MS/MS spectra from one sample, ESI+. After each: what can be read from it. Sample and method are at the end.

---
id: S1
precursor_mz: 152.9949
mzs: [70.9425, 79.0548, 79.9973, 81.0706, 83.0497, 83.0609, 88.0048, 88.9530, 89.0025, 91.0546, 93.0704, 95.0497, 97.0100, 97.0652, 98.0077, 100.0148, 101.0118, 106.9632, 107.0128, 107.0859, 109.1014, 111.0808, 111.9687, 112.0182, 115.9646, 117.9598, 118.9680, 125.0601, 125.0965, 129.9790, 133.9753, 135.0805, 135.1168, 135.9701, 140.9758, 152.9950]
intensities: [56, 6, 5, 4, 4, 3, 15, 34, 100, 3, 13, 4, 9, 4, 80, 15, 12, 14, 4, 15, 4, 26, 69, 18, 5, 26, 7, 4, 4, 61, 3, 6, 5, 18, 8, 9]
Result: Unassigned. It comes off at 10.3 min.

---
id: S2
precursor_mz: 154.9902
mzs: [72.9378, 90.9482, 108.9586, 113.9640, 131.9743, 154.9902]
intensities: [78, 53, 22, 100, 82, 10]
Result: Reads as inorganic or metal-containing ion. It comes off at 10.2 min.

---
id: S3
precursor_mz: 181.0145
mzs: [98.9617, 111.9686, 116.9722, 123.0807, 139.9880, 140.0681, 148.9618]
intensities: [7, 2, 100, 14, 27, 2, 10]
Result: Reads as inorganic or metal-containing ion. It comes off at 10.2 min.

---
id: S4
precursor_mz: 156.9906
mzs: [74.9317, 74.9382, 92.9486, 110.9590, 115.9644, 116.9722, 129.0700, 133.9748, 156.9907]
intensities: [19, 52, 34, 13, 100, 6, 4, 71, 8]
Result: Reads as inorganic or metal-containing ion. It comes off at 10.3 min.

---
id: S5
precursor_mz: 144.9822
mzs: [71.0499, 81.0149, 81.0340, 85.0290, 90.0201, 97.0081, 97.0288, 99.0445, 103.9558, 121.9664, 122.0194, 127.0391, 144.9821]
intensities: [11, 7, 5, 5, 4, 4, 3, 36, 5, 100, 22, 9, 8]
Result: Reads as inorganic or metal-containing ion. This scan alone may not settle the call. It comes off at 10.3 min.

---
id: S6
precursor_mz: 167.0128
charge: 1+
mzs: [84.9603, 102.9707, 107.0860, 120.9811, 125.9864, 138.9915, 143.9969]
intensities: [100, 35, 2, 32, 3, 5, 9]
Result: Reads as inorganic or metal-containing ion. It comes off at 10.2 min.

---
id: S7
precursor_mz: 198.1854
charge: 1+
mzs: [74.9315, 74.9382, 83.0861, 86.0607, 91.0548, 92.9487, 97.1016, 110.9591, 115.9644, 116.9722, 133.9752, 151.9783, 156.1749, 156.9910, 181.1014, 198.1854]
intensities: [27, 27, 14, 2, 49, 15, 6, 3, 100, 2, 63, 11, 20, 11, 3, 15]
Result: Best ion formula, uncertain: C12H24NO+. This spectrum alone may not be enough to confirm it. Some main peaks are unassigned, so the spectrum may be mixed. It comes off at 10.2 min.

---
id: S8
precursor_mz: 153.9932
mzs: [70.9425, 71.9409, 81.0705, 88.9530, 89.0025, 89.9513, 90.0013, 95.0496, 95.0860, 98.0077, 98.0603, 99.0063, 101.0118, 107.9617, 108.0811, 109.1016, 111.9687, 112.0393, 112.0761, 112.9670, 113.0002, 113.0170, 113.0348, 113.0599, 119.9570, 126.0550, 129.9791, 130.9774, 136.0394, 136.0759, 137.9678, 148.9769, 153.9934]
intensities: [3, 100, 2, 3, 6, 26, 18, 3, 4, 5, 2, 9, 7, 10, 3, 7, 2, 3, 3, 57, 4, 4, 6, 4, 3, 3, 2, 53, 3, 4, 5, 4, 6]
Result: Reads as inorganic or metal-containing ion. It comes off at 10.3 min.

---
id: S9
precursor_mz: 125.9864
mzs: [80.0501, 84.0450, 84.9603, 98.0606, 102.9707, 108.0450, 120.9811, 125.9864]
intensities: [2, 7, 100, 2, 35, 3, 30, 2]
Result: Likely calcium adduct ion: CaC3H4NO2+. It comes off at 10.2 min.

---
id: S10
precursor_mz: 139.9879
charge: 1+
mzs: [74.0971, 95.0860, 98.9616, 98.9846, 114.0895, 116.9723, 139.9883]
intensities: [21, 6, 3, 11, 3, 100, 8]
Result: Reads as inorganic or metal-containing ion. It comes off at 10.2 min.

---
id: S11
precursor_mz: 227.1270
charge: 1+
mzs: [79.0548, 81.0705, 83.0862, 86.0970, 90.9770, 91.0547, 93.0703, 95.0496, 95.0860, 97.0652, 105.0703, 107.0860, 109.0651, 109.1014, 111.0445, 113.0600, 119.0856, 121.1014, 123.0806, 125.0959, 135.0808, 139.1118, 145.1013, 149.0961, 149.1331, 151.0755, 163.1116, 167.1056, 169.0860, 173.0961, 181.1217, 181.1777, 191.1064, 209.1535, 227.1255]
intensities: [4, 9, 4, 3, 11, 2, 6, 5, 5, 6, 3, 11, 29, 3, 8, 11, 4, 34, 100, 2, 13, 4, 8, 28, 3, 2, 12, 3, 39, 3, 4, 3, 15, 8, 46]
label: ["C6H7+ (C6H12O4 lost)", "C6H9+ (C6H10O4 lost)", null, null, null, null, "C7H9+ (C5H10O4 lost)", "C6H7O+ (C6H12O3 lost)", "C7H11+ (C5H8O4 lost)", "C6H9O+ (C6H10O3 lost)", null, "C8H11+ (C4H8O4 lost)", "C7H9O+ (C5H10O3 lost)", null, "C6H7O2+ (C6H12O2 lost)", "C6H9O2+ (C6H10O2 lost)", null, "C9H13+ (C3H6O4 lost)", "C8H11O+ (C4H8O3 lost)", null, "C9H11O+ (C3H8O3 lost)", "C9H15O+ (C3H4O3 lost)", "C11H13+ (CH6O4 lost)", "C10H13O+ (C2H6O3 lost)", null, null, "C11H15O+ (CH2O2 + H2O lost)", null, "C9H13O3+ (C3H6O lost)", null, null, null, "C12H15O2+ (2 H2O lost)", null, null]
Result: Ion C12H19O4+, likely [M+H]+ of C12H18O4; structure open. It comes off at 10.2 min.

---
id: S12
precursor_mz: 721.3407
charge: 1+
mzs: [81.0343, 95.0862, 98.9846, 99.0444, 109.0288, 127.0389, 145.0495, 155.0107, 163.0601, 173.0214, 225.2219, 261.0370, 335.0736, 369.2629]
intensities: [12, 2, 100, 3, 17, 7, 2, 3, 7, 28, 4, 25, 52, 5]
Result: Low-mass fragments fit 127.0389 C6H7O3+, 109.0288 C6H5O2+. Candidate ion formulas, none certain: C35H54NaO14+ 0.24. It comes off at 10.3 min.

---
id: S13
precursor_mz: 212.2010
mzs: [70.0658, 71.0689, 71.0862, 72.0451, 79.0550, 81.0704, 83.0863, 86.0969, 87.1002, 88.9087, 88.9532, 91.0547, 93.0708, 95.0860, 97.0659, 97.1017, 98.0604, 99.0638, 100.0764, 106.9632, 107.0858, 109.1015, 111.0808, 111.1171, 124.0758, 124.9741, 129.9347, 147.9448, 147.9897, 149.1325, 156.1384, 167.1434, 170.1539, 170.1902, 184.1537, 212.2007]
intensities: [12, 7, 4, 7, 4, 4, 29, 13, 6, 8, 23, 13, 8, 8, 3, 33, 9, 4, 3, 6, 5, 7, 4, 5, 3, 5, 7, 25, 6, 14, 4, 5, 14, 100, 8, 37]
label: ["C4H8N+ (C9H18O lost)", null, null, "C3H6NO+ (C10H20 lost)", "C6H7+ (C7H19NO lost)", "C6H9+ (C7H17NO lost)", "C6H11+ (C7H15NO lost)", "C5H12N+ (C8H14O lost)", null, null, null, "C7H7+ (C6H19NO lost)", "C7H9+ (C6H17NO lost)", "C7H11+ (C6H15NO lost)", null, "C7H13+ (C6H13NO lost)", "C5H8NO+ (C8H18 lost)", null, null, null, "C8H11+ (C5H15NO lost)", "C8H13+ (C5H13NO lost)", "C7H11O+ (C6H15N lost)", "C8H15+ (C5H11NO lost)", null, null, null, null, null, "C11H17+ (C2H9NO lost)", null, "C11H19O+ (C2H7N lost)", "C10H20NO+ (C3H6 lost)", "C11H24N+ (C2H2O lost)", null, "C13H26NO+ precursor"]
Result: Ion C13H26NO+, likely [M+H]+ of C13H25NO; structure open. It comes off at 10.3 min.
Structure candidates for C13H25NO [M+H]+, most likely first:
  N-undec-10-enylacetamide, C=CCCCCCCCCCNC(C)=O, p=0.15
  something else, p=0.85

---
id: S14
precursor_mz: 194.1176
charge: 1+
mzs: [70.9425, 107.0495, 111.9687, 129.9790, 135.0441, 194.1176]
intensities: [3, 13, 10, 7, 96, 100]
label: [null, "C7H7O+ (C4H9NO lost)", null, null, "C8H7O2+ (C3H9N lost)", "C11H16NO2+ precursor"]
Result: [M]+ of C11H16NO2; a weak lead is (4-carboxyphenyl)methyl-trimethylazanium, C[N+](C)(C)Cc1ccc(C(=O)O)cc1 or something close to it. It comes off at 10.3 min.
Structure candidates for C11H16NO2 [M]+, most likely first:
  (4-carboxyphenyl)methyl-trimethylazanium, C[N+](C)(C)Cc1ccc(C(=O)O)cc1, p=0.49
  (3-carboxyphenyl)methyl-trimethylazanium, C[N+](C)(C)Cc1cccc(C(=O)O)c1, p=0.06
  something else, p=0.45

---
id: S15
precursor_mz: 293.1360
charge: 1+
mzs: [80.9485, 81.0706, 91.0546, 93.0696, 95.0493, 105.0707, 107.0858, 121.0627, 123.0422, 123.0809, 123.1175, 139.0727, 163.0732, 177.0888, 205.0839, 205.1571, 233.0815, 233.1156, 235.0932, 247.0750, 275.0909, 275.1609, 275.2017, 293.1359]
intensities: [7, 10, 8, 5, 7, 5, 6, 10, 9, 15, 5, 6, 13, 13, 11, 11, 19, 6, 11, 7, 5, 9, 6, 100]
label: [null, "C6H9+", "C7H7+", "C7H9+", "C6H7O+ (C8H15NaO4 lost)", "C8H9+ (C6H13NaO5 lost)", "C8H11+ (C6H11NaO5 lost)", "C6H10NaO+ (C8H12O4 lost)", "C5H8NaO2+ (C9H14O3 lost)", "C8H11O+ (C6H11NaO4 lost)", "C9H15+ (C5H7NaO5 lost)", "C6H12NaO2+ (C8H10O3 lost)", "C8H12NaO2+ (C6H10O3 lost)", "C9H14NaO2+ (C5H8O3 lost)", "C10H14NaO3+ (C4H8O2 lost)", "C12H22NaO+ (C2O4 lost)", null, "C12H18NaO3+ (C2H4O2 lost)", null, null, null, null, null, "C14H22NaO5+ precursor"]
Result: Ion formula C14H22NaO5+; adduct and structure open. Another ion of the same compound would help confirm this. It comes off at 10.2 min.

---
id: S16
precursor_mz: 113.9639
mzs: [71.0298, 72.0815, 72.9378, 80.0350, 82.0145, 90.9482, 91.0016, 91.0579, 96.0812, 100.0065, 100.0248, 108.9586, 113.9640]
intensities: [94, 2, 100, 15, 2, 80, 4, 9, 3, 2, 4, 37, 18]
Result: Likely iron adduct ion: FeC2H4NO+. It comes off at 10.3 min.

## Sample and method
Acquired on: Q Exactive
Sample metadata: run type: blank
Title: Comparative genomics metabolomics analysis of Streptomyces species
Keywords: Clavulanic acid, Streptomyces, Microbial metabolomics
MassIVE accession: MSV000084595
